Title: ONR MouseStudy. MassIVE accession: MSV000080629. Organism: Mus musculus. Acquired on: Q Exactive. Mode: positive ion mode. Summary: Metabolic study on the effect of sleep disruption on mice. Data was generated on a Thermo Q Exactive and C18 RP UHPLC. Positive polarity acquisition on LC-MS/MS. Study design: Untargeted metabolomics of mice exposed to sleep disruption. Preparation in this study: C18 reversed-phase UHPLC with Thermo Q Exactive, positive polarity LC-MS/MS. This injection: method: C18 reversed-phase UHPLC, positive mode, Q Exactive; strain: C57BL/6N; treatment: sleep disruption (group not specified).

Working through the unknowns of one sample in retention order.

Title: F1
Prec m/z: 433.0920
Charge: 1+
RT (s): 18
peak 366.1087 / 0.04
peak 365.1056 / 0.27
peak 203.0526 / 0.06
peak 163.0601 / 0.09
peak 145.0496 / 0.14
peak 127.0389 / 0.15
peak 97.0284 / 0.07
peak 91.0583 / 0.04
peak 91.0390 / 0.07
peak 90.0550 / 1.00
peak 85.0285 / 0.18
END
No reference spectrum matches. Formula: undetermined. By mass alone: 91.0390 C3H7O3+, 90.0550 C3H8NO2+, 85.0285 C4H5O2+.

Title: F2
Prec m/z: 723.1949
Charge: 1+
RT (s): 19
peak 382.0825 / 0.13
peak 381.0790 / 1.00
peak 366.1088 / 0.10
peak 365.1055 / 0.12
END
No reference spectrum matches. Ranked ion formulas (unconfirmed): C27H40NaO21+ (score 0.69, explains 95%). Top candidate: [M+Na]+ of C27H40O21. Under C27H40NaO21+: assigned ions: 381.0790 C15H18NaO10+, 365.1055 C12H22NaO11+.

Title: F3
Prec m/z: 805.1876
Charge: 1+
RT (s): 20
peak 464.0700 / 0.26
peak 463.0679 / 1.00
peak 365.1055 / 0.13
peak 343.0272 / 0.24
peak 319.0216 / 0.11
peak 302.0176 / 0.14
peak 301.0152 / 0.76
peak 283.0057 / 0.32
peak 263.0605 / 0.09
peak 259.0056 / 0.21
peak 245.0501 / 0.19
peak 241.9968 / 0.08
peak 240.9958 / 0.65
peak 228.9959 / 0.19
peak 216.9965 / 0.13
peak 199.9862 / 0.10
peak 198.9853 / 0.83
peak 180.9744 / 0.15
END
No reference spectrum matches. Formula: undetermined.

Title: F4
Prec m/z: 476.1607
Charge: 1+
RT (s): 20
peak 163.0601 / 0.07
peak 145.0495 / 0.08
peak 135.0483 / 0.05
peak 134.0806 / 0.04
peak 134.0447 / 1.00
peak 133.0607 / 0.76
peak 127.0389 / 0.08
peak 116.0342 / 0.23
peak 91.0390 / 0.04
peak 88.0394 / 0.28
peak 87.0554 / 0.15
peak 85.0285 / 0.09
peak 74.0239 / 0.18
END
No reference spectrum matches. Formula: undetermined. By mass alone: 116.0342 C4H6NO3+, 88.0394 C3H6NO2+, 87.0554 C3H7N2O+, 85.0285 C4H5O2+, 74.0239 C2H4NO2+.

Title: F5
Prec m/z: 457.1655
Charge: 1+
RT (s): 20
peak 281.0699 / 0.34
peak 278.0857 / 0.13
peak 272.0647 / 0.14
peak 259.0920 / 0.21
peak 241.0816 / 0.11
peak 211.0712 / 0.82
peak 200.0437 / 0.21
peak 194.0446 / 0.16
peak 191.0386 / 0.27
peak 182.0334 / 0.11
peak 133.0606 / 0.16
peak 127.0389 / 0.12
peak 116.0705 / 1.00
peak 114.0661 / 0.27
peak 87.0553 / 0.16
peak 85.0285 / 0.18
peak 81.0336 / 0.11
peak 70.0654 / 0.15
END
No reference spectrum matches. Formula: undetermined. Neutral losses: C12H20O10 to 133.0606. By mass alone: 116.0705 C5H10NO2+, 114.0661 C4H8N3O+, 87.0553 C3H7N2O+, 85.0285 C4H5O2+, 81.0336 C5H5O+, 70.0654 C4H8N+.

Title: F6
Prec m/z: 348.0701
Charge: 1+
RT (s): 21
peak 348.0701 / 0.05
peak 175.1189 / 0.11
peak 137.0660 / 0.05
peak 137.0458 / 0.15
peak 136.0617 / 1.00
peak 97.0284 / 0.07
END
[M+H]+ of C10H14N5O7P; probably adenosine 5'-monophosphate, Nc1ncnc2c1ncn2C1OC(COP(=O)(O)O)C(O)C1O or a near isomer. (p = 0.82).
Possible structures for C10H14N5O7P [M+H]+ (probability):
adenosine 5'-monophosphate, Nc1ncnc2c1ncn2C1OC(COP(=O)(O)O)C(O)C1O: 0.26
2'-Adenylic acid, Nc1ncnc2c1ncn2C1OC(CO)C(O)C1OP(=O)(O)O: 0.16
3'-AMP, Nc1ncnc2c1ncn2C1OC(CO)C(OP(=O)(O)O)C1O: 0.09
Nc1ncnc2c1ncn2C1OC(CO)C2OP(O)(O)(O)OC21: 0.05
N=c1c2ncn(C3OC(CO)C(O)C3O)c2ncn1P(=O)(O)O: 0.04
not listed: 0.40
Annotated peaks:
348.0701 C10H15N5O7P+ precursor
137.0458 C5H5N4O+
136.0617 C5H6N5+
97.0284 C5H5O2+

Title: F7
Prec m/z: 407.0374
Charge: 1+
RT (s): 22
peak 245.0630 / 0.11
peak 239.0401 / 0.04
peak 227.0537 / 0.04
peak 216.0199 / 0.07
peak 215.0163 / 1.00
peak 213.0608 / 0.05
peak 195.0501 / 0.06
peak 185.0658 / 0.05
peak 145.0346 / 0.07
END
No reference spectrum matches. Ranked ion formulas (unconfirmed): C11H18N2NaO9P2+ (score 0.22, explains 93%).

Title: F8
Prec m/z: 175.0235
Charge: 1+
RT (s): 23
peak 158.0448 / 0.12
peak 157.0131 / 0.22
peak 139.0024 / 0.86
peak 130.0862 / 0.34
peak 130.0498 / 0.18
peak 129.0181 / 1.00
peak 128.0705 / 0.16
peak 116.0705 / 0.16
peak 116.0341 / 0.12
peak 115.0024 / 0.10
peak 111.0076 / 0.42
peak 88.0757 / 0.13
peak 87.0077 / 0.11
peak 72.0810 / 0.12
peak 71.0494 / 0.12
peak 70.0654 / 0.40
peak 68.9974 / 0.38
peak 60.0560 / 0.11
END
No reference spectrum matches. Formula: undetermined. Neutral losses: H2O to 157.0131, 2 H2O to 139.0024, CH2O2 to 129.0181, CH2O2 + H2O to 111.0076. By mass alone: 115.0024 C4H3O4+, 111.0076 C5H3O3+, 87.0077 C3H3O3+, 71.0494 C4H7O+.

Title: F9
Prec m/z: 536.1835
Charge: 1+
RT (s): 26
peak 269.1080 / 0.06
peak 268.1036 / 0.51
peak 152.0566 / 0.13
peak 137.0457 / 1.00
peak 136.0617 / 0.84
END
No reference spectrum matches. Formula: undetermined.

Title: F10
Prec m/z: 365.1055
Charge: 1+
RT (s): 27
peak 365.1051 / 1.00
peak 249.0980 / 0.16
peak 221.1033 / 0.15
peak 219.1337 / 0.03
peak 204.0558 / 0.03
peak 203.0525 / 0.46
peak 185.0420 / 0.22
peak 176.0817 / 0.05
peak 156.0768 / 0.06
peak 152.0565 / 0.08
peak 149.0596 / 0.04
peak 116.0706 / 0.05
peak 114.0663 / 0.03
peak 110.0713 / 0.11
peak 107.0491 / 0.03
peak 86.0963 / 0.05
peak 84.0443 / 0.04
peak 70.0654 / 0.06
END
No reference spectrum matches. Formula: undetermined. Neutral losses: C6H10O5 to 203.0525, C6H12O6 to 185.0420. By mass alone: 116.0706 C5H10NO2+, 86.0963 C5H12N+, 84.0443 C4H6NO+, 70.0654 C4H8N+.

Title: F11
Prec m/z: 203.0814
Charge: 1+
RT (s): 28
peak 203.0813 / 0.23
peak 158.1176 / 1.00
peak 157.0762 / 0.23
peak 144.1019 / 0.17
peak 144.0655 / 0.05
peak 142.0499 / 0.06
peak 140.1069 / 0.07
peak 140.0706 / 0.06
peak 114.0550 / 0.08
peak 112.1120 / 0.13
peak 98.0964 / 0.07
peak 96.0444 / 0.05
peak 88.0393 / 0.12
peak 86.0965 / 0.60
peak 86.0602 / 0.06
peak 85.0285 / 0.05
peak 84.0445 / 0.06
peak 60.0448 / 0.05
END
Composition C11H11N2O2+; not identified further. Another ion of the same compound would help confirm this. Much of the strong signal is not assigned to this ion.

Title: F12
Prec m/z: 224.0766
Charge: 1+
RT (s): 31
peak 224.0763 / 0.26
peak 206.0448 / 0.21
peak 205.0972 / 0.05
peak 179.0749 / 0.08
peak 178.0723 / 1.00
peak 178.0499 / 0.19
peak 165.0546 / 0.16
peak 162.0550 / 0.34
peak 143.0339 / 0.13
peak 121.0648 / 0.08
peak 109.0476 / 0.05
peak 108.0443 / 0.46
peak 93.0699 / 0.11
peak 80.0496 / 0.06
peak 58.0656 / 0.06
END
[M+H]+ of C8H9N5O3; a weak lead is N2-Carboxyethyl-guanine, O=C(O)CCNc1nc2nc[nH]c2c(=O)[nH]1 or something close to it. A better scan would help confirm this. (p = 0.54).
Possible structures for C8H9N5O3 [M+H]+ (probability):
2-[(6-oxo-1,7-dihydropurin-2-yl)amino]propanoic acid, CC(Nc1nc2nc[nH]c2c(=O)[nH]1)C(=O)O: 0.30
N2-Carboxyethyl-guanine, O=C(O)CCNc1nc2nc[nH]c2c(=O)[nH]1: 0.21
not listed: 0.49
Annotated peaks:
224.0763 C8H10N5O3+ precursor
178.0723 C7H8N5O+
108.0443 C6H6NO+
80.0496 C5H6N+

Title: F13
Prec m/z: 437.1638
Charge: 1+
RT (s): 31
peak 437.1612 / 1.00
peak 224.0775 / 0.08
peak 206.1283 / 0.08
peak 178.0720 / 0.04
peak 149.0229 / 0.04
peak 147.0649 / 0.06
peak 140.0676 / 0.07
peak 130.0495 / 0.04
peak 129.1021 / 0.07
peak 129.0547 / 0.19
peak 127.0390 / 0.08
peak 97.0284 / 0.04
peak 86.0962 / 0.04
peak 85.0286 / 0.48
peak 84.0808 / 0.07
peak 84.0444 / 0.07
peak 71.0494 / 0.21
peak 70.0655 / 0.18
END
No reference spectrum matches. Formula: undetermined. By mass alone: 130.0495 C5H8NO3+, 129.0547 C6H9O3+, 127.0390 C6H7O3+, 86.0962 C5H12N+, 85.0286 C4H5O2+, 84.0808 C5H10N+, 84.0444 C4H6NO+, 71.0494 C4H7O+, 70.0655 C4H8N+.

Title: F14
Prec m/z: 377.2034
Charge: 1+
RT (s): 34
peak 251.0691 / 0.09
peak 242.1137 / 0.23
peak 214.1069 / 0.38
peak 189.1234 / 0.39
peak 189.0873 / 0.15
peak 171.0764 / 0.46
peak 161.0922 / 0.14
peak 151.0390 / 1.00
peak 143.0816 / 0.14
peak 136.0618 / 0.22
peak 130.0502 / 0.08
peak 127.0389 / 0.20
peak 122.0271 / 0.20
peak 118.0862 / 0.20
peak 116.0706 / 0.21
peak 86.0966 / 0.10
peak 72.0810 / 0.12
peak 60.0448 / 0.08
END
C15H29N4O7+; most likely C15H28N4O7 as [M+H]+. No structure assigned. A better scan would help confirm this. (p = 0.85).
Possible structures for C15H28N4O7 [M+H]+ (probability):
CC(NC(=O)C(NC(=O)C(N)CO)C(C)O)C(=O)NC(C(=O)O)C(C)C (in silico): 0.16
not listed: 0.84
Annotated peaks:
242.1137 C10H16N3O4+
214.1069 C10H16NO4+
189.1234 C8H17N2O3+
189.0873 C7H13N2O4+
171.0764 C7H11N2O3+
161.0922 C6H13N2O3+
151.0390 C8H7O3+
143.0816 C6H11N2O2+
130.0502 C5H8NO3+
127.0389 C6H7O3+
118.0862 C5H12NO2+
116.0706 C5H10NO2+
86.0966 C5H12N+
72.0810 C4H10N+
60.0448 C2H6NO+

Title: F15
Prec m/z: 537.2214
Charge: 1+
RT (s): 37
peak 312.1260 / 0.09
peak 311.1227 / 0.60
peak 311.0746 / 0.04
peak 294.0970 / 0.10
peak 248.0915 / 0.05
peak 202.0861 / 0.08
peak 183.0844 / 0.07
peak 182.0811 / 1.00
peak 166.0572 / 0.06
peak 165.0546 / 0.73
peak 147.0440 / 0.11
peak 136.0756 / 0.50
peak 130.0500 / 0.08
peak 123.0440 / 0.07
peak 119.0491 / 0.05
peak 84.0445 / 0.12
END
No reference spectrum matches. Formula: undetermined. By mass alone: 130.0500 C5H8NO3+, 84.0445 C4H6NO+.

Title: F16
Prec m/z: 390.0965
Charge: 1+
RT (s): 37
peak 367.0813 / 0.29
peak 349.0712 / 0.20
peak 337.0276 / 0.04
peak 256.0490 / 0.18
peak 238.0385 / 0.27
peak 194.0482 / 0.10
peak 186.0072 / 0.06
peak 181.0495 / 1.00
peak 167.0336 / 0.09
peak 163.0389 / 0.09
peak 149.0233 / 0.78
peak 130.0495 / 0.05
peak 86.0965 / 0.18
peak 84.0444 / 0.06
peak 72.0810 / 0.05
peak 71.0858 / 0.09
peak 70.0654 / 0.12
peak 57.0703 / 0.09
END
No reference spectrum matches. Ranked ion formulas (unconfirmed): C14H20N3O8S+ (score 0.51, explains 87%). Top candidate: [M+H]+ of C14H19N3O8S. Under C14H20N3O8S+: fragments: 349.0712 C12H17N2O8S+, 256.0490 C7H14NO7S+, 238.0385 C7H12NO6S+, 194.0482 C6H12NO4S+, 186.0072 C3H8NO6S+, 181.0495 C9H9O4+, 167.0336 C8H7O4+, 163.0389 C9H7O3+, 149.0233 C8H5O3+, 130.0495 C5H8NO3+, 86.0965 C5H12N+, 84.0444 C4H6NO+, 72.0810 C4H10N+, 71.0858 C5H11+, 70.0654 C4H8N+, 57.0703 C4H9+.

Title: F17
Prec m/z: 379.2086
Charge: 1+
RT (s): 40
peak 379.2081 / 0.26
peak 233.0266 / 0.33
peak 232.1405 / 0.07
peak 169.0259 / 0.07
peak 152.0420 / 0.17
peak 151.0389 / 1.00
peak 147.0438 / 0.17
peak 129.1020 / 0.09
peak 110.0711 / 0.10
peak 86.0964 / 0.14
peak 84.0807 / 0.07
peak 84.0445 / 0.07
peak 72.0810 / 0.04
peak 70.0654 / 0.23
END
Tentatively Pentosidine, NC(CCCCn1cccc2nc(NCCCC(N)C(=O)O)nc1-2)C(=O)O (C17H26N6O4, [M+H]+). A better scan would help confirm this. (p = 0.53).
Possible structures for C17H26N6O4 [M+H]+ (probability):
Pentosidine, NC(CCCCn1cccc2nc(NCCCC(N)C(=O)O)nc1-2)C(=O)O: 0.53
not listed: 0.47
Annotated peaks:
379.2081 C17H27N6O4+ precursor
232.1405 C8H18N5O3+
151.0389 C8H7O3+
147.0438 C9H7O2+
129.1020 C6H13N2O+
110.0711 C5H8N3+
86.0964 C5H12N+
84.0807 C5H10N+
84.0445 C4H6NO+
72.0810 C4H10N+
70.0654 C4H8N+

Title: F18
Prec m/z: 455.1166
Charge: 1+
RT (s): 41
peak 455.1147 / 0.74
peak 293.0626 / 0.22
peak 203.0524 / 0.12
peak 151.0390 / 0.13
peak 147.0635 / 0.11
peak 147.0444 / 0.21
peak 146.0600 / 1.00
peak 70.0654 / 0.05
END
Tentative composition C18H24NaO12+. Another ion of the same compound would help confirm this.

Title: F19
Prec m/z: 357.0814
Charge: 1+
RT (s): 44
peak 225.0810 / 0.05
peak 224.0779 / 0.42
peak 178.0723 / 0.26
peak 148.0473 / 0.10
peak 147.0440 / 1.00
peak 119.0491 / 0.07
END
[M+H]+ of C15H16O10, probably Coumaroyl + C6H9O8, O=C(C=Cc1ccc(O)cc1)OC(C(=O)O)C(O)C(O)C(O)C(=O)O. Another ion of the same compound would help confirm this. (p = 0.75).
Annotated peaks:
147.0440 C9H7O2+ coumaroyl acylium
119.0491 C8H7O+

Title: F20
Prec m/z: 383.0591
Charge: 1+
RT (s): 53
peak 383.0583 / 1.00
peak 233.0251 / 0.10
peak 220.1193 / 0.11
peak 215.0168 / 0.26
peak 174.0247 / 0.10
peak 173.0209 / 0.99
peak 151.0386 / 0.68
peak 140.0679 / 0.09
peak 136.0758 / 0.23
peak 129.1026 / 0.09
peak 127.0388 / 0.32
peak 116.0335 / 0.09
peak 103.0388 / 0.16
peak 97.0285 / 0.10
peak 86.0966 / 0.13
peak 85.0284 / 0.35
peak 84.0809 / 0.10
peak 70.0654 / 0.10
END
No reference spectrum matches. Ranked ion formulas (unconfirmed): C10H16N4O10P+ (score 0.36, explains 89%); C13H17N2NaO8P+ (score 0.15, explains 97%). By mass alone: 136.0758 C8H10NO+, 129.1026 C6H13N2O+, 116.0335 C4H6NO3+, 103.0388 C4H7O3+, 97.0285 C5H5O2+, 86.0966 C5H12N+, 85.0284 C4H5O2+, 84.0809 C5H10N+, 70.0654 C4H8N+.

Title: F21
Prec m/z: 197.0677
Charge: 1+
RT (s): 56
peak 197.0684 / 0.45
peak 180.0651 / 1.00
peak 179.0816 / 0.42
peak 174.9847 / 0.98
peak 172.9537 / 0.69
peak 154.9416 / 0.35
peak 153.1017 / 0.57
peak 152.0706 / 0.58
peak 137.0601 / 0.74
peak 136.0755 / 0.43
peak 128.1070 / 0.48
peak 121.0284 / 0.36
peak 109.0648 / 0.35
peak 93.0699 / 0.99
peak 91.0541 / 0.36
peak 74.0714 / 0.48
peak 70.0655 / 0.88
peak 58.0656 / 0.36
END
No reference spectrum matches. Formula: undetermined. By mass alone: 152.0706 C8H10NO2+, 93.0699 C7H9+, 91.0541 C7H7+, 70.0655 C4H8N+, 58.0656 C3H8N+.

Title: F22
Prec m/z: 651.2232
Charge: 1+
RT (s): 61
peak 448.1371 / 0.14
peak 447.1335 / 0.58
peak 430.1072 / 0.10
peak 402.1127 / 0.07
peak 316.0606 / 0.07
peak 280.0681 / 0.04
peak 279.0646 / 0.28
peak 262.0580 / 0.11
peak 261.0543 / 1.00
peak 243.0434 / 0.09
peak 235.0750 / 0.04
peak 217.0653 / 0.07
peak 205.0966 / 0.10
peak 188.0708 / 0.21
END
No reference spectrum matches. Formula: undetermined.

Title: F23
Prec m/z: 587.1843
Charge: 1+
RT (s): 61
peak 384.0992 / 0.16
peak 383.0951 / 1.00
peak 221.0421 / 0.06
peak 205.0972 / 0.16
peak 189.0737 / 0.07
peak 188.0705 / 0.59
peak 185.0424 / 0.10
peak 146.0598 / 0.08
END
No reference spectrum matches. Ranked ion formulas (unconfirmed): C26H32N2NaO12+ (score 0.25, explains 87%).

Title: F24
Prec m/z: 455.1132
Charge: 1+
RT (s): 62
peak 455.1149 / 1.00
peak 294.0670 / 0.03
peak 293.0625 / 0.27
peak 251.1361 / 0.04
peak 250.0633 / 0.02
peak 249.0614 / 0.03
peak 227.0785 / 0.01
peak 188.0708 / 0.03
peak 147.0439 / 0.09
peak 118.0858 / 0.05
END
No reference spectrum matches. Formula: undetermined. Neutral losses: C6H10O5 to 293.0625. By mass alone: 118.0858 C5H12NO2+.

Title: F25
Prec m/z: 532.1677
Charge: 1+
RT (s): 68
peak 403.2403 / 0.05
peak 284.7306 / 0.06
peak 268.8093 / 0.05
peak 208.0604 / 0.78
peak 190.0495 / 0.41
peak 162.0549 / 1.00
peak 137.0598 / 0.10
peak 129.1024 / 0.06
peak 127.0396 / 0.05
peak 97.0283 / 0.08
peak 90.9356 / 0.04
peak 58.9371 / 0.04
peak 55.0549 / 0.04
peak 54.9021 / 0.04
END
C22H30NO14+; most likely C22H29NO14 as [M+H]+. No structure assigned. A better scan would help confirm this. (p = 0.71).
Annotated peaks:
208.0604 C10H10NO4+
190.0495 C10H8NO3+
162.0549 C9H8NO2+
137.0598 C8H9O2+
127.0396 C6H7O3+
97.0283 C5H5O2+
55.0549 C4H7+
